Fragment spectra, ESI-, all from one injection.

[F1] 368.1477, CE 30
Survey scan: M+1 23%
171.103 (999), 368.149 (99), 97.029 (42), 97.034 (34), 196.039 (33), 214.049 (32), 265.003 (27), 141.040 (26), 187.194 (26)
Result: Tentatively the lipid LPE 9:1;O (C14H28NO8P, [M-H]-). (p = 0.53). Retention time: 8.8 min.
Fragment ions: 97.029 C5H5O2-; 171.103 C9H15O3-; 368.149 C14H27NO8P- (precursor)

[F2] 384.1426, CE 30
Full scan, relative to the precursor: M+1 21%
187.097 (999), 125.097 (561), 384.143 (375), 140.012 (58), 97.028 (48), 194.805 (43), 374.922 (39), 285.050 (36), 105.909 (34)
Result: Tentatively the lipid LPE 9:1;O2 (C14H28NO9P, [M-H]-). (p = 0.82). Retention time: 8.8 min.
Fragment ions: 125.097 C8H13O-; 140.012 C2H7NO4P-; 187.097 C9H15O4-; 384.143 C14H27NO9P- (precursor)

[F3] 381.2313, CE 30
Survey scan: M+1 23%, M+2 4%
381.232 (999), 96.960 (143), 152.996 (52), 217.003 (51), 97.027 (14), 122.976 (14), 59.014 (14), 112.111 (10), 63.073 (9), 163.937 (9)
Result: Ion C18H37O6S-, likely [M-H]- of C18H38O6S; structure open. (p = 0.79). Retention time: 8.8 min.
Fragment ions: 59.014 C2H3O2-; 96.960 HO4S-; 122.976 C2H3O4S-; 381.232 C18H37O6S- (precursor)
Candidates for C18H38O6S [M-H]-, with the chance of each: 2-(2-tetradecoxyethoxy)ethyl hydrogen sulfate, CCCCCCCCCCCCCCOCCOCCOS(=O)(=O)O 0.51; other 0.49

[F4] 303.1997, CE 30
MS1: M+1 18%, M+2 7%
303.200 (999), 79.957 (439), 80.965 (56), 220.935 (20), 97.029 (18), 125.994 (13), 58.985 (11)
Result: Formula candidates: C16H31O3S- (74% of fragment height). Top candidate: [M-H]- of C16H32O3S. If C16H31O3S-: peaks explained: 97.029 C5H5O2-, 80.965 HO3S-. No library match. Retention time: 8.9 min.

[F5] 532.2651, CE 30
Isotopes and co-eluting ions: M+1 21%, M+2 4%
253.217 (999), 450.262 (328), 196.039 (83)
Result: Formula candidates: C25H43NO9P- (87% of fragment height). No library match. Retention time: 8.9 min.

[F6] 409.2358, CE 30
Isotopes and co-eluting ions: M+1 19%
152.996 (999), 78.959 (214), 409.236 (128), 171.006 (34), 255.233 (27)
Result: Probably LPA 16:0, C19H39O7P, as [M-H]-. (p = 0.84). Retention time: 9.0 min.
Fragment ions: 78.959 O3P-; 152.996 C3H6O5P-; 409.236 C19H38O7P- (precursor)

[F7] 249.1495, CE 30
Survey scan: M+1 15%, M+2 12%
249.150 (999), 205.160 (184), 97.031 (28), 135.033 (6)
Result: Ion C15H21O3-, likely [M-H]- of C15H22O3; structure open. (p = 0.72). Retention time: 9.1 min.
Fragment ions: 205.160 C14H21O-; 249.150 C15H21O3- (precursor)
Candidates for C15H22O3 [M-H]-, with the chance of each: 3,5-Di-Tert-Butyl-4-Hydroxybenzoic Acid, CC(C)(C)c1cc(C(=O)O)cc(C(C)(C)C)c1O 0.11; 3,5-ditert-butyl-2-hydroxybenzoic acid, CC(C)(C)c1cc(C(=O)O)c(O)c(C(C)(C)C)c1 0.04; other 0.85

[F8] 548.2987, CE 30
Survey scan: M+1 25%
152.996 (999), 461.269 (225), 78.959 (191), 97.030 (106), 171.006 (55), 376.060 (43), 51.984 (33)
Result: Ion C26H47NO9P-, likely [M-H]- of C26H48NO9P; structure open. Likely class: Glycerophospholipids. (p = 0.90). Retention time: 9.2 min.
Fragment ions: 78.959 O3P-; 97.030 C5H5O2-; 152.996 C3H6O5P-; 171.006 C3H8O6P-; 461.269 C23H42O7P-

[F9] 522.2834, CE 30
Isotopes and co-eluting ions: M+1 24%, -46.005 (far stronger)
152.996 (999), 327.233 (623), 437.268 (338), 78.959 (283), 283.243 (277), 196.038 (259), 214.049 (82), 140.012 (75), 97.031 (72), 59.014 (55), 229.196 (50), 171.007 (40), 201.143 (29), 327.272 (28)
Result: Best ion formula, uncertain: C24H45NO9P-. (p = 0.83). Retention time: 9.4 min.
Fragment ions: 59.014 C2H3O2-; 78.959 O3P-; 140.012 C2H7NO4P-; 152.996 C3H6O5P-; 171.007 C3H8O6P-; 196.038 C5H11NO5P-; 214.049 C5H13NO6P-; 229.196 C17H25-; 283.243 C21H31-; 437.268 C21H42O7P-

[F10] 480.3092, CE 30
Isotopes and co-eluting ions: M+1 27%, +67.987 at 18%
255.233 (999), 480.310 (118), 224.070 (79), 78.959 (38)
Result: Ion C23H47NO7P-, likely [M-H]- of C23H48NO7P; structure open. Likely class: Glycerophospholipids. (p = 0.99). Retention time: 9.4 min.
Fragment ions: 224.070 C7H15NO5P-; 255.233 C16H31O2-; 480.310 C23H47NO7P- (precursor)
Candidates for C23H48NO7P [M-H]-, with the chance of each: CCCCCCCCCCCCCCCC(=O)OCC(O)COP(=O)(O)OCCN(C)C 0.30; other 0.70

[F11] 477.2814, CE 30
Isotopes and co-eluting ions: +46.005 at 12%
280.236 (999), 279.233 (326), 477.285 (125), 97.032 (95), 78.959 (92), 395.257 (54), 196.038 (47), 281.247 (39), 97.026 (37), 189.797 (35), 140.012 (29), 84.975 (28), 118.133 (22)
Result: Composition C23H43NO7P-; not identified further. What was isolated is the M+1 isotope of that ion. Retention time: 9.5 min.

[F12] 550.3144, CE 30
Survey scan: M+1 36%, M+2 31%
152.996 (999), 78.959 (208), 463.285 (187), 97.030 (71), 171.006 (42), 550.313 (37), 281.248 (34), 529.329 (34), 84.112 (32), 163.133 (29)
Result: Ion C26H49NO9P-, likely [M-H]- of C26H50NO9P; structure open. (p = 0.99). Retention time: 9.6 min.
Fragment ions: 78.959 O3P-; 97.030 C5H5O2-; 152.996 C3H6O5P-; 171.006 C3H8O6P-; 463.285 C23H44O7P-; 550.313 C26H49NO9P- (precursor)

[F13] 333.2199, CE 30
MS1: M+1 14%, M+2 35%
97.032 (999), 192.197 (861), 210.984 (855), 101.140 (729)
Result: Best ion formula, uncertain: C18H34ClO3-. This ion alone may not settle the call. Some main peaks are unassigned, so the spectrum may be mixed. Retention time: 9.7 min.

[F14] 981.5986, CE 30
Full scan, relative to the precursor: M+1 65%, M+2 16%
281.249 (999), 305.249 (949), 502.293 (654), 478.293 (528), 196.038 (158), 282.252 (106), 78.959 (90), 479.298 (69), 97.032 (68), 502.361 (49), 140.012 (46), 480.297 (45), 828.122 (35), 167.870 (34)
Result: Tentatively the lipid LPE 19:2 (C24H46NO7P, [2M-H]-). This ion alone may not settle the call. (p = 0.62). Retention time: 9.8 min.
Fragment ions: 78.959 O3P-; 140.012 C2H7NO4P-; 196.038 C5H11NO5P-; 281.249 C18H33O2-; 305.249 C20H33O2-

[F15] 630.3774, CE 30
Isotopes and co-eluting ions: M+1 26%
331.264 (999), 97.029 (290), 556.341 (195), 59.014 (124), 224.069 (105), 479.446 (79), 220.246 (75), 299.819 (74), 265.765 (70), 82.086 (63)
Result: Formula candidates: C32H57NO9P- (66% of fragment height). Top candidate: [M-H]- of C32H58NO9P. If C32H57NO9P-: fragments: 556.341 C29H51NO7P-, 331.264 C22H35O2-, 224.069 C7H15NO5P-, 97.029 C5H5O2-, 59.014 C2H3O2-. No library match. Retention time: 9.8 min.

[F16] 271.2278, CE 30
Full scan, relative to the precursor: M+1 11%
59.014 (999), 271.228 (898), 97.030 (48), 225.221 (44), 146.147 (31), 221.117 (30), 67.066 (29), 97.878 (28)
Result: Best ion formula, uncertain: C16H31O3-. (p = 0.73). Retention time: 9.9 min.
Fragment ions: 59.014 C2H3O2-; 97.030 C5H5O2-; 225.221 C15H29O-; 271.228 C16H31O3- (precursor)

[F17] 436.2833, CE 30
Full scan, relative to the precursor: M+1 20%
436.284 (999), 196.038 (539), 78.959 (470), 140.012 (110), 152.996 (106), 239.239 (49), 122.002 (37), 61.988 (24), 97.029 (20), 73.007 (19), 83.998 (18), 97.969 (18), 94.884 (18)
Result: Tentatively the lipid LPE O-16:1 (C21H44NO6P, [M-H]-). (p = 0.52). Retention time: 9.9 min.
Fragment ions: 78.959 O3P-; 122.002 C2H5NO3P-; 140.012 C2H7NO4P-; 152.996 C3H6O5P-; 196.038 C5H11NO5P-; 239.239 C16H31O-; 436.284 C21H43NO6P- (precursor)

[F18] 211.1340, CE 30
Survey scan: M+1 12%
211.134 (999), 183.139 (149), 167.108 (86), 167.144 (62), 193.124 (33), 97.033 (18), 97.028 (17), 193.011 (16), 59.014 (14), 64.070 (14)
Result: Tentatively the lipid FA 12:2;O (C12H20O3, [M-H]-). (p = 0.57). Retention time: 9.9 min.
Fragment ions: 59.014 C2H3O2-; 167.108 C10H15O2-; 167.144 C11H19O-; 183.139 C11H19O2-; 193.124 C12H17O2-; 211.134 C12H19O3- (precursor)

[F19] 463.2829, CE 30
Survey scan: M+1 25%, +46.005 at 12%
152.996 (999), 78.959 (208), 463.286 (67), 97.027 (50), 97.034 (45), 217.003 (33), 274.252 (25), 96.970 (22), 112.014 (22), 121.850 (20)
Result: Ion C23H44O7P-, likely [M-H]- of C23H45O7P; structure open. Likely class: Glycerophospholipids. (p = 0.81). Retention time: 10.0 min.
Fragment ions: 78.959 O3P-; 152.996 C3H6O5P-; 463.286 C23H44O7P- (precursor)

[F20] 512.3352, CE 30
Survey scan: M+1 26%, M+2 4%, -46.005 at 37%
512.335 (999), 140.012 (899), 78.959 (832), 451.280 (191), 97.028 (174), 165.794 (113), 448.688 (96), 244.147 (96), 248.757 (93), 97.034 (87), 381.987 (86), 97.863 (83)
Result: Formula candidates: C24H51NO8P- (54% of fragment height). If C24H51NO8P-: main product ions: 451.280 C22H44O7P-, 140.012 C2H7NO4P-, 78.959 O3P-. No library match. Retention time: 10.0 min.

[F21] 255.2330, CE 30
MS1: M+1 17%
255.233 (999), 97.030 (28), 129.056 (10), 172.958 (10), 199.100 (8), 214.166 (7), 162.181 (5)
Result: Best ion formula, uncertain: C16H31O2-. Retention time: 10.0 min.

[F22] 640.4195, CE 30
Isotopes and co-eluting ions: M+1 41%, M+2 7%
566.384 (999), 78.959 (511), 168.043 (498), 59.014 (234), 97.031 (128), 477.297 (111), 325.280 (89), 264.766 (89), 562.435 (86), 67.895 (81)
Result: Formula candidates: C31H63NO10P- (88% of fragment height). If C31H63NO10P-: main product ions: 566.384 C28H57NO8P-, 477.297 C24H46O7P-, 168.043 C4H11NO4P-, 97.031 C5H5O2-, 78.959 O3P-, 59.014 C2H3O2-. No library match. Retention time: 10.0 min.

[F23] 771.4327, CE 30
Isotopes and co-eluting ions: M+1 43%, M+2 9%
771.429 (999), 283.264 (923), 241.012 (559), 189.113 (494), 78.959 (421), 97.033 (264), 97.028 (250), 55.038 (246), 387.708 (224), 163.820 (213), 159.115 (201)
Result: Probably PI 26:0, C35H67O13P, as [M+HCOO]-. (p = 0.72). Retention time: 10.1 min.
Fragment ions: 78.959 O3P-; 189.113 C9H17O4-; 283.264 C18H35O2-; 771.429 C36H68O15P- (precursor)

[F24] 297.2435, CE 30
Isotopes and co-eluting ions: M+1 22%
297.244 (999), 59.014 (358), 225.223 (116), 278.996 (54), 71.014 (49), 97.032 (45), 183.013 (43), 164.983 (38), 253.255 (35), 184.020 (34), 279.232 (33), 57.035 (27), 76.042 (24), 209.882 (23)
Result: [M-H]- of C18H34O3; a weak lead is 5-Ketostearic acid, CCCCCCCCCCCCCC(=O)CCCC(=O)O or something close to it. Likely class: Fatty Acyls. (p = 0.64). Retention time: 10.2 min.
Fragment ions: 57.035 C3H5O-; 59.014 C2H3O2-; 71.014 C3H3O2-; 225.223 C15H29O-; 253.255 C17H33O-; 279.232 C18H31O2-; 297.244 C18H33O3- (precursor)
Candidates for C18H34O3 [M-H]-, with the chance of each: 5-Ketostearic acid, CCCCCCCCCCCCCC(=O)CCCC(=O)O 0.64; other 0.36

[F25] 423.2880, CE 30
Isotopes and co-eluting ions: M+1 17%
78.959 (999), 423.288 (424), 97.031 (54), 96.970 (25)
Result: Best ion formula, uncertain: C21H44O6P-. (p = 0.72). Retention time: 10.3 min.
Fragment ions: 78.959 O3P-; 423.288 C21H44O6P- (precursor)

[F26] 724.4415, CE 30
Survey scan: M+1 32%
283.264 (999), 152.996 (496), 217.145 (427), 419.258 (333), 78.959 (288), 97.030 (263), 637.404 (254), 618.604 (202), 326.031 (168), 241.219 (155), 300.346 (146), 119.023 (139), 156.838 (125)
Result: Probably PS 28:0, C34H66NO10P, as [M+HCOO]-. (p = 0.80). Retention time: 10.3 min.
Fragment ions: 78.959 O3P-; 97.030 C5H5O2-; 152.996 C3H6O5P-; 217.145 C11H21O4-; 241.219 C15H29O2-; 283.264 C18H35O2-; 419.258 C21H40O6P-

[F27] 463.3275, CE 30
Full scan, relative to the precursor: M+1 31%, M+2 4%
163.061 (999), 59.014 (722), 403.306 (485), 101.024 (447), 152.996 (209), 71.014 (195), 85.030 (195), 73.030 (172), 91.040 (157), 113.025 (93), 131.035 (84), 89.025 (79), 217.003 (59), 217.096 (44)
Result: Mass differences fit C2H4O2 to 403.306. Small ions: 113.025 C5H5O3-, 101.024 C4H5O3-, 91.040 C3H7O3-, 89.025 C3H5O3-, 85.030 C4H5O2-, 73.030 C3H5O2-, 71.014 C3H3O2-, 59.014 C2H3O2-. Formula: undetermined. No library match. Retention time: 10.5 min.

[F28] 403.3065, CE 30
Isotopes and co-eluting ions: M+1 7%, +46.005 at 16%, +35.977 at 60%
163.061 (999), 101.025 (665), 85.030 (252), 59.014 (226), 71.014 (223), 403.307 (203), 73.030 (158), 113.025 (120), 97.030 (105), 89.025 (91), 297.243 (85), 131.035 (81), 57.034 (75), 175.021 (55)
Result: Small ions: 113.025 C5H5O3-, 101.025 C4H5O3-, 89.025 C3H5O3-, 85.030 C4H5O2-, 73.030 C3H5O2-, 71.014 C3H3O2-, 59.014 C2H3O2-, 57.034 C3H5O-. Formula: undetermined. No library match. Retention time: 10.5 min.

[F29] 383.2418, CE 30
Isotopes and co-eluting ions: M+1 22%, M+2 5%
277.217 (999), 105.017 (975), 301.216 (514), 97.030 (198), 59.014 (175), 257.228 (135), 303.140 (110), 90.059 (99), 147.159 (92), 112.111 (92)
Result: Small ions: 97.030 C5H5O2-, 59.014 C2H3O2-. Formula: undetermined. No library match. Retention time: 10.6 min.

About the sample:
Organism or sample type: Mus musculus
Mass spectrometer: Thermo Q Exactive Plus Orbitrap
Study design: Mouse N2A cells lacking Piezo1 were transfected with an empty tdTomato vector (mock), TMEM120A or TMEM120B. Lipid profiles were compared to test whether TMEM120A changes cellular lipid content, which could explain its inhibition of PIEZO2 channels.
Preparation in this study: Cell pellets extracted with methyl-tert-butyl ether in HCl/methanol with SPLASH lipid standards; organic phase dried. Reversed-phase C18 LC (Vanquish Horizon), Q Exactive Plus, positive and negative modes, ddMS2.
Material: Neuro2A cells
Time: 48 hours after transfection
Strain: N2A Piezo1 knockout cell line
Method: negative ionization, reversed phase lipidomics
Data set: Analysis of lipid profiles of N2A-Pz1-KO cells expressing tdTOMATO-vector (mock), TMEM120A, or TMEM120B
